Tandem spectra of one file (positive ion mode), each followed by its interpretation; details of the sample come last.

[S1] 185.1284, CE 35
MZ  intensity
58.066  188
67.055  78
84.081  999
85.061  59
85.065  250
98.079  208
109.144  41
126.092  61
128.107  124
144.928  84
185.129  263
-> Likely formula C9H16N2O2 ([M+H]+, ion C9H17N2O2+). Observed at 11.6 min.
Fragment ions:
58.066: C3H8N+
67.055: C5H7+
84.081: C5H10N+
85.065: C5H9O+
126.092: C7H12NO+
128.107: C7H14NO+
185.129: C9H17N2O2+ (precursor)

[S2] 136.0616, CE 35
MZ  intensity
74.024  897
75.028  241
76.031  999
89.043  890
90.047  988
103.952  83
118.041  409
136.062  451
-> Tentative composition C5H6N5+. Possibly formed in the source. Some main peaks are unassigned, so the spectrum may be mixed. The spectrum may be mixed. Observed at 8.5 min.

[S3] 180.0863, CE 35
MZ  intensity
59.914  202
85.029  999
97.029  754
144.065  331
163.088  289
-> Precursor loses 2 H2O to 144.065. Observed at 7.7 min.

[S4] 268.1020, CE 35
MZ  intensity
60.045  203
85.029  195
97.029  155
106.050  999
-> Likely formula C9H17NO8 ([M+H]+, ion C9H18NO8+). Observed at 8.7 min.
Possible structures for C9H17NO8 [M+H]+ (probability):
0.33 NC(=O)C(CO)OC1OC(CO)C(O)C(O)C1O
0.09 O-(alpha-mannosyl)-serine, NC(COC1OC(CO)C(O)C(O)C1O)C(=O)O
0.58 none of these
Fragment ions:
60.045: C2H6NO+
85.029: C4H5O2+
97.029: C5H5O2+
106.050: C3H8NO3+

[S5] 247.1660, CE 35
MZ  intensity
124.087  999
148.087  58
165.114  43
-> Tentative composition C12H19N6+. Observed at 10.4 min.
Fragment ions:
124.087: C6H10N3+
148.087: C8H10N3+
165.114: C8H13N4+

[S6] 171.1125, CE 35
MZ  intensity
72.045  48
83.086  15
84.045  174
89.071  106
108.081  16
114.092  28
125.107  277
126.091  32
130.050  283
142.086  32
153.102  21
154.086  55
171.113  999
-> Likely formula C8H14N2O2 ([M+H]+, ion C8H15N2O2+). Class: Carboxylic acids and derivatives. Observed at 7.5 min.
Possible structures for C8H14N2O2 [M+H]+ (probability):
0.07 2-(2-cyanoethylamino)-3-methylbutanoic acid, CC(C)C(NCCC#N)C(=O)O
0.06 CC1=NCCCCC(C(=O)O)N1
0.87 none of these
Fragment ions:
72.045: C3H6NO+
83.086: C6H11+
84.045: C4H6NO+
89.071: C3H9N2O+
108.081: C7H10N+
114.092: C6H12NO+
125.107: C7H13N2+
126.091: C7H12NO+
142.086: C7H12NO2+
153.102: C8H13N2O+
154.086: C8H12NO2+
171.113: C8H15N2O2+ (precursor)

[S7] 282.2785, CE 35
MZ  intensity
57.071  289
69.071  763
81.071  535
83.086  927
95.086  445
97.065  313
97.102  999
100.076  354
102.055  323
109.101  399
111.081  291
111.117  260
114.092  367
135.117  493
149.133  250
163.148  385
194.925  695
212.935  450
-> Likely formula C18H35NO ([M+H]+, ion C18H36NO+). Class: Fatty Acyls. Observed at 10.6 min.
Fragment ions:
57.071: C4H9+
69.071: C5H9+
81.071: C6H9+
83.086: C6H11+
95.086: C7H11+
97.065: C6H9O+
97.102: C7H13+
100.076: C5H10NO+
109.101: C8H13+
111.081: C7H11O+
111.117: C8H15+
114.092: C6H12NO+
135.117: C10H15+
149.133: C11H17+

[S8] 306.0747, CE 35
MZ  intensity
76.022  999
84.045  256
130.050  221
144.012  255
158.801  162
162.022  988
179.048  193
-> Composition C10H16N3O6S+; not identified further. A better scan would help confirm this. Observed at 11.2 min.
Fragment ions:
76.022: C2H6NS+
84.045: C4H6NO+
130.050: C5H8NO3+
144.012: C5H6NO2S+
162.022: C5H8NO3S+
179.048: C5H11N2O3S+

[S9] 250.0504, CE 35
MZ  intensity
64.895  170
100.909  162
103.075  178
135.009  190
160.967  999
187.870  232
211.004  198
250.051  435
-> Reads as inorganic or metal-containing ion. Observed at 10.8 min.

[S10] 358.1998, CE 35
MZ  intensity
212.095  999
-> No annotation. Observed at 12.4 min.

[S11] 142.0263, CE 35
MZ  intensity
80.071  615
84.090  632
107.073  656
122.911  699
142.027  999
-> Tentative composition C2H9NO4P+. Observed at 9.6 min.

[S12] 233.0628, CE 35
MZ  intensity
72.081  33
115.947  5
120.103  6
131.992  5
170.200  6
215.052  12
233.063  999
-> Composition C7H14NaO7+; not identified further. This ion alone may not settle the call. Observed at 6.8 min.

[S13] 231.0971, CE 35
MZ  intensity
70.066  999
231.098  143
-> Tentative composition C9H15N2O5+. Observed at 8.6 min.
Fragment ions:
70.066: C4H8N+
231.098: C9H15N2O5+ (precursor)

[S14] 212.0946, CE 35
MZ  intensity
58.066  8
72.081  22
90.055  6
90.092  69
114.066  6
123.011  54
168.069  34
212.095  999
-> Composition C7H18NO4S+; not identified further. Class: Organic sulfonic acids and derivatives. Observed at 8.7 min.
Possible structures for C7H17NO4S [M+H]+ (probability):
0.30 C[N+](C)(CCO)CCCS(=O)(=O)[O-]
0.70 none of these
Fragment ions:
58.066: C3H8N+
72.081: C4H10N+
90.055: C3H8NO2+
90.092: C4H12NO+
123.011: C3H7O3S+
168.069: C5H14NO3S+
212.095: C7H18NO4S+ (precursor)

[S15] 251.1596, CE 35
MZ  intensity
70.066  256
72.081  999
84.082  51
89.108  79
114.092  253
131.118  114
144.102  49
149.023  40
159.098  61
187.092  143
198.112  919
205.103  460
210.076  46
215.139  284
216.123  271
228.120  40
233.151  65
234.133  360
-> Precursor loses NH3 to 234.133, H2O + NH3 to 216.123, 2 H2O to 215.139. Low-mass fragments fit 89.108 C4H13N2+, 84.082 C5H10N+, 72.081 C4H10N+, 70.066 C4H8N+. Observed at 12.6 min.

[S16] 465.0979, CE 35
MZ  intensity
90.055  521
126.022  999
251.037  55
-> Low-mass fragments fit 90.055 C3H8NO2+. Formula candidates: C13H23N4NaO11P+ 0.43. Observed at 7.3 min.

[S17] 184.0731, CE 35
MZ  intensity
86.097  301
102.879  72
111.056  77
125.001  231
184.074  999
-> Tentative composition C5H15NO4P+. Observed at 13.0 min.
Fragment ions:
86.097: C5H12N+
125.001: C2H6O4P+
184.074: C5H15NO4P+ (precursor)

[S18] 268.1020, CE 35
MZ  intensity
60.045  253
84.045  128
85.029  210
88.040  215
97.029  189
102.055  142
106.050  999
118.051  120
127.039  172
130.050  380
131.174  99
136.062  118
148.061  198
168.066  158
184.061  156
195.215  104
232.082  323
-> Precursor loses 2 H2O to 232.082, C5H8O4 to 136.062, C6H10O5 to 106.050, C6H12O6 to 88.040. Low-mass fragments fit 130.050 C5H8NO3+, 127.039 C6H7O3+, 118.051 C4H8NO3+, 106.050 C3H8NO3+, 102.055 C4H8NO2+, 97.029 C5H5O2+, 88.040 C3H6NO2+, 85.029 C4H5O2+, 84.045 C4H6NO+, 60.045 C2H6NO+. Observed at 7.5 min.

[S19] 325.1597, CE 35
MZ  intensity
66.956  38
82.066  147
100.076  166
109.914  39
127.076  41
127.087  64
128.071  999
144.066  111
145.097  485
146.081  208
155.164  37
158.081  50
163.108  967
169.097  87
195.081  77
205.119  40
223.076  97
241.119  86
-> [M+H]+ of C12H24N2O8; probably 5-(beta-galactosyloxy)-lysine, NCC(CCC(N)C(=O)O)OC1OC(CO)C(O)C(O)C1O or a near isomer. Class: Fatty Acyls. Observed at 12.0 min.
Possible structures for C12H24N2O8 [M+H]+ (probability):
0.71 5-(beta-galactosyloxy)-lysine, NCC(CCC(N)C(=O)O)OC1OC(CO)C(O)C(O)C1O
0.04 Galactosylhydroxylysine, NCCCCC(C(=O)O)N(O)C1OC(CO)C(O)C(O)C1O
0.25 none of these
Fragment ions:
82.066: C5H8N+
100.076: C5H10NO+
127.076: C7H11O2+
127.087: C6H11N2O+
128.071: C6H10NO2+
144.066: C6H10NO3+
145.097: C6H13N2O2+
146.081: C6H12NO3+
158.081: C7H12NO3+
163.108: C6H15N2O3+
169.097: C8H13N2O2+
241.119: C11H17N2O4+

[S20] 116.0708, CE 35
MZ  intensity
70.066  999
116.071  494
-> [M+H]+ of C5H9NO2, probably Proline, O=C(O)C1CCCN1. Class: Carboxylic acids and derivatives. A better scan would help confirm this. Observed at 6.9 min.
Possible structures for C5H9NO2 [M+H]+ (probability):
0.85 Proline, O=C(O)C1CCCN1
0.15 none of these
Fragment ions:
70.066: C4H8N+ pyrrolinium (proline/pyrrolidine immonium)
116.071: C5H10NO2+ (precursor)

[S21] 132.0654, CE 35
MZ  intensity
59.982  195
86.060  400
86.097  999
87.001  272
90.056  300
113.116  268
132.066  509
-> Likely formula C5H9NO3 ([M+H]+, ion C5H10NO3+). Some main peaks are unassigned, so the spectrum may be mixed. The spectrum may be mixed. Observed at 10.6 min.

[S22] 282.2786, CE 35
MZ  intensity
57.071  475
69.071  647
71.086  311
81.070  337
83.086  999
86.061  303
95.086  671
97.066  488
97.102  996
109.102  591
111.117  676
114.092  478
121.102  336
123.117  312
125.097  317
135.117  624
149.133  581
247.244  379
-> Likely formula C18H35NO ([M+H]+, ion C18H36NO+). Class: Fatty Acyls. Observed at 10.2 min.
Fragment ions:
57.071: C4H9+
69.071: C5H9+
71.086: C5H11+
81.070: C6H9+
83.086: C6H11+
86.061: C4H8NO+
95.086: C7H11+
97.066: C6H9O+
97.102: C7H13+
109.102: C8H13+
111.117: C8H15+
114.092: C6H12NO+
121.102: C9H13+
123.117: C9H15+
125.097: C8H13O+
135.117: C10H15+
149.133: C11H17+
247.244: C18H31+

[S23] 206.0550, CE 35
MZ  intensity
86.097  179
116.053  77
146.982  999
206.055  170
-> [M+Na]+ of C5H14NO4P, probably Phosphocholine, C[N+](C)(C)CCOP(=O)([O-])O. Class: Organic phosphoric acids and derivatives. Observed at 8.3 min.
Possible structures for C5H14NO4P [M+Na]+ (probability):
0.88 Phosphocholine, C[N+](C)(C)CCOP(=O)([O-])O
0.12 none of these
Fragment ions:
86.097: C5H12N+
146.982: C2H5NaO4P+
206.055: C5H14NNaO4P+ (precursor)

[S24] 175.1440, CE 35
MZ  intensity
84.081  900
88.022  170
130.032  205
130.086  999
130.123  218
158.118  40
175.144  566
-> Likely formula C8H18N2O2 ([M+H]+, ion C8H19N2O2+). Class: Carboxylic acids and derivatives. Observed at 9.8 min.
Possible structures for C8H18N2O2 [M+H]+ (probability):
0.38 N6,N6-Dimethyllysine, CN(C)CCCCC(N)C(=O)O
0.05 2-amino-6-(ethylamino)hexanoic acid, CCNCCCCC(N)C(=O)O
0.57 none of these
Fragment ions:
84.081: C5H10N+
130.086: C6H12NO2+
130.123: C7H16NO+
158.118: C8H16NO2+
175.144: C8H19N2O2+ (precursor)

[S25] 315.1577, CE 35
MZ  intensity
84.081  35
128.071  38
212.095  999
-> Formula candidates: C13H24N4O3P+ 0.23. Observed at 9.3 min.

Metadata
Species: Mus musculus
Mass spectrometer: Thermo Q Exactive Orbitrap
Preparation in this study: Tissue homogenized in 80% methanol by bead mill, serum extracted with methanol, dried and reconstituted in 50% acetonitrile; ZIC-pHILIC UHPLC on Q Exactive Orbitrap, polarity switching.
Material: fetal heart
Health: diabetic pregnancy (hyperglycemic)
Genotype: Akita diabetic dam
Treatment: 13C-glucose infusion of dam for 3 hours
Time: embryonic day 12
Project: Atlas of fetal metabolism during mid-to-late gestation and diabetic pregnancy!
